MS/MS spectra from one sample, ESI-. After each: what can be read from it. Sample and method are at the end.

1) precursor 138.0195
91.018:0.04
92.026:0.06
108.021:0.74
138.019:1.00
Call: Likely formula C6H5NO3 ([M-H]-, ion C6H4NO3-). RT = 0.9 min Collision energy 35.

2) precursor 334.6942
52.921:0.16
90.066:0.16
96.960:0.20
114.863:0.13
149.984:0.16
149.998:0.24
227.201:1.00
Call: Likely inorganic or metal-containing ion. This scan alone may not settle the call. RT = 0.9 min Collision energy 35.

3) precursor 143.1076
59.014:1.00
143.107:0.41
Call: Likely formula C8H16O2 ([M-H]-, ion C8H15O2-). This scan alone may not settle the call. RT = 0.9 min Collision energy 35.
Chance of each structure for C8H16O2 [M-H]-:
- Hexyl acetate, CCCCCCOC(C)=O (23%)
- something else (77%)
Peaks:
- 59.014: C2H3O2- loss of C6H12
- 143.107: C8H15O2- (precursor)

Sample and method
Species: Vibrio cholerae
Mass spectrometer: Thermo Fusion Orbitrap
Sample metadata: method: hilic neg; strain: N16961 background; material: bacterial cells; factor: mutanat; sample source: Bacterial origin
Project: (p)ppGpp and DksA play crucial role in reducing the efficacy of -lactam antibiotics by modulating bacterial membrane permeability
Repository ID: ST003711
